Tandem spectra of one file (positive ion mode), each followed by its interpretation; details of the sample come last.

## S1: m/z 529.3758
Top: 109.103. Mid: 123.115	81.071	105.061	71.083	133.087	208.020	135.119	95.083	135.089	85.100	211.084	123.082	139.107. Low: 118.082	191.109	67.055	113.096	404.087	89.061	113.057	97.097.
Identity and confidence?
Ion formula probably C29H53O8+. Another ion of the same compound would help confirm this. Elutes at 27.4 min.
Peak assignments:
67.055 C5H7+
81.071 C6H9+
85.100 C6H13+
109.103 C8H13+
123.082 C8H11O+
123.115 C9H15+

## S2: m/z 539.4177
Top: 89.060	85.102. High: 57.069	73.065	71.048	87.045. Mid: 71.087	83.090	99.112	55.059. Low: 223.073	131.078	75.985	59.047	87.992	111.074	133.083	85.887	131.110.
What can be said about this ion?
[M+H]+ of C28H58O9; a weak lead is Octaethylene glycol monododecyl ether, CCCCCCCCCCCCOCCOCCOCCOCCOCCOCCOCCOCCO or something close to it. Class: Organooxygen compounds. Elutes at 27.4 min.
Chance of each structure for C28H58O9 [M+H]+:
Octaethylene glycol monododecyl ether, CCCCCCCCCCCCOCCOCCOCCOCCOCCOCCOCCOCCO (0.69)
other (0.31)
Peak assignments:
57.069 C4H9+
71.048 C4H7O+
71.087 C5H11+
73.065 C4H9O+
85.102 C6H13+
87.045 C4H7O2+
89.060 C4H9O2+

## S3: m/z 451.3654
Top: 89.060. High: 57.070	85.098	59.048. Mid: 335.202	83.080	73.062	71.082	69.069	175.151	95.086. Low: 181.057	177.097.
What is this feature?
Ion formula probably C24H51O7+. Another ion of the same compound would help confirm this. Elutes at 27.5 min.
Peak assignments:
57.070 C4H9+
59.048 C3H7O+
69.069 C5H9+
95.086 C7H11+

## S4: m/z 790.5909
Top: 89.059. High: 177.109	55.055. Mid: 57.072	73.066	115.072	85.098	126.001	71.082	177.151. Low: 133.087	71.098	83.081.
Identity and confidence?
C39H84NO14+; most likely C39H80O14 as [M+NH4]+. No structure assigned. Class: Organooxygen compounds. Elutes at 27.5 min.
Chance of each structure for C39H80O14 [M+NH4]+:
CCCCCCCCCCCCCOCCOCCOCCOCCOCCOCCOCCOCCOCCOCCOCCOCCOCCO (0.26)
CC(C)CCCCCCCCCCOCCOCCOCCOCCOCCOCCOCCOCCOCCOCCOCCOCCOCCO (0.05)
other (0.69)
Peak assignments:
55.055 C4H7+
73.066 C4H9O+
89.059 C4H9O2+
133.087 C6H13O3+

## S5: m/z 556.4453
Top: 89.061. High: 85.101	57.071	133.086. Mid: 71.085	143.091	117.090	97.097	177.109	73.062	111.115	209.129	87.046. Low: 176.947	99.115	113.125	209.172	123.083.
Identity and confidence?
The ion is C28H62NO9+. Class: Organooxygen compounds. A better scan would help confirm this. Elutes at 27.3 min.
Peak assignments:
57.071 C4H9+
71.085 C5H11+
85.101 C6H13+
111.115 C8H15+
117.090 C6H13O2+
133.086 C6H13O3+

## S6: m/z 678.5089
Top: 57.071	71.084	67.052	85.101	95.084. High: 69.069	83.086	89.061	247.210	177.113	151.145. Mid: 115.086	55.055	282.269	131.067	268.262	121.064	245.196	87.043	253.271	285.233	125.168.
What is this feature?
C36H73NO8P+; most likely C36H72NO8P as [M+H]+. No structure assigned. Class: Glycerophospholipids. Elutes at 27.3 min.
Peak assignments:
55.055 C4H7+
57.071 C4H9+
69.069 C5H9+
71.084 C5H11+
83.086 C6H11+
85.101 C6H13+
87.043 C4H7O2+
95.084 C7H11+
121.064 C8H9O+
268.262 C17H34NO+

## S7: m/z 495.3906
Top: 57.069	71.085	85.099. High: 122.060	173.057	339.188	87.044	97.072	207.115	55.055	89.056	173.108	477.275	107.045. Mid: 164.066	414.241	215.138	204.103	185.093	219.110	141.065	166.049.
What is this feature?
Ion formula probably C26H55O8+. Another ion of the same compound would help confirm this. Much of the strong signal is not assigned to this ion. Elutes at 27.5 min.

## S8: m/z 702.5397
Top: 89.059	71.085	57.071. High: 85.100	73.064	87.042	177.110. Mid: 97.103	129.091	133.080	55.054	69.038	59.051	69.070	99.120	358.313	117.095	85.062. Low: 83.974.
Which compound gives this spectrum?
C35H76NO12+; most likely C35H72O12 as [M+NH4]+. No structure assigned. Class: Organooxygen compounds. A better scan would help confirm this. Elutes at 27.6 min.
Chance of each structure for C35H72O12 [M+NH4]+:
CCCCCCCCOCC(C)OCC(C)OCC(C)OCC(C)OCC(C)OCCOCCOCCOCCOCCOCCO (in silico) (0.12)
CCCCCCCCCCCCCOCCOCCOCCOCCOCCOCCOCCOCCOCCOCCOCCO (0.06)
other (0.82)
Peak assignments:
55.054 C4H7+
57.071 C4H9+
69.070 C5H9+
71.085 C5H11+
73.064 C4H9O+
85.100 C6H13+
89.059 C4H9O2+
129.091 C7H13O2+
177.110 C8H17O4+
358.313 C24H40NO+

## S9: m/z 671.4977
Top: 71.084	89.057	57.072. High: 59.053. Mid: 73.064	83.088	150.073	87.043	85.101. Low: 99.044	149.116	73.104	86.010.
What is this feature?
The ion is C34H71O12+. A better scan would help confirm this. Much of the strong signal is not assigned to this ion. Elutes at 27.3 min.

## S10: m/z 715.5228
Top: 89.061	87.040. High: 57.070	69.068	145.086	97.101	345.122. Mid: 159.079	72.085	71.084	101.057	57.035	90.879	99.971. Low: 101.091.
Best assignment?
Ion formula probably C36H75O13+. Much of the strong signal is not assigned to this ion. Elutes at 27.3 min.

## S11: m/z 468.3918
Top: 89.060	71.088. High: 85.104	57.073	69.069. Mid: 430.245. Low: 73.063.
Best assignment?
Ion formula probably C24H54NO7+. A better scan would help confirm this. Much of the strong signal is not assigned to this ion. Elutes at 27.6 min.

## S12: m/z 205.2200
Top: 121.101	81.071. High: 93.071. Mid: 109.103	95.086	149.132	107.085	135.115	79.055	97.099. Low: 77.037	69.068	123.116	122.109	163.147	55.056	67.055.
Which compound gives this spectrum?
Unknown. Elutes at 27.5 min.

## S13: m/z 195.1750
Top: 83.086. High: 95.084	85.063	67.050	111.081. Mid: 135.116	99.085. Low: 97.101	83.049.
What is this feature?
C13H23O+; most likely C13H22O as [M+H]+. No structure assigned. Elutes at 27.3 min.
Chance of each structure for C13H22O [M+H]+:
2,2,4,7a-tetramethyl-1,3,3a,4,6,7-hexahydroinden-5-one, CC1C(=O)CCC2(C)CC(C)(C)CC12 (0.11)
2-(2,2,4,4-tetramethylcyclobutyl)cyclopentan-1-one, CC1(C)CC(C)(C)C1C1CCCC1=O (0.05)
other (0.84)
Peak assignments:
83.086 C6H11+
85.063 C5H9O+
95.084 C7H11+
97.101 C7H13+ (loss of C6H10O)
111.081 C7H11O+ (loss of C6H12)
135.116 C10H15+ (loss of C3H8O)

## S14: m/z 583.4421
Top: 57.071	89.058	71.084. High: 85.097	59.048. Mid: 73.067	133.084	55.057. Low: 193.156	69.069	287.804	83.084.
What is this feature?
[M+H]+ of C30H62O10; probably Polidocanol, CCCCCCCCCCCCOCCOCCOCCOCCOCCOCCOCCOCCOCCO or a near isomer. Class: Organooxygen compounds. Elutes at 27.3 min.
Chance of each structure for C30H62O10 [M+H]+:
Polidocanol, CCCCCCCCCCCCOCCOCCOCCOCCOCCOCCOCCOCCOCCO (0.45)
CCCCCCCCCCOCC(C)OCC(C)OCCOCCOCCOCCOCCOCCOCCO (0.13)
other (0.42)
Peak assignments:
57.071 C4H9+
59.048 C3H7O+
71.084 C5H11+
89.058 C4H9O2+

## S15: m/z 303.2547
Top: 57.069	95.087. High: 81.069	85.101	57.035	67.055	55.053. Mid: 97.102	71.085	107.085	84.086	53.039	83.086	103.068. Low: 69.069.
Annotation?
C17H35O4+; most likely C17H34O4 as [M+H]+. No structure assigned. Class: Glycerolipids. Elutes at 27.4 min.
Peak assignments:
53.039 C4H5+
55.053 C4H7+
57.035 C3H5O+
57.069 C4H9+
67.055 C5H7+
71.085 C5H11+
81.069 C6H9+
83.086 C6H11+
85.101 C6H13+
95.087 C7H11+
97.102 C7H13+
107.085 C8H11+

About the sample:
Organism: Nocardia sp.
MS platform: 6530A Q-TOF LC/MS
Strain: CC227C
Latitude and longitude as deposited: 26.59 N, 102.03 W
Title: Mexican Actinobacterial Isolates
Accession: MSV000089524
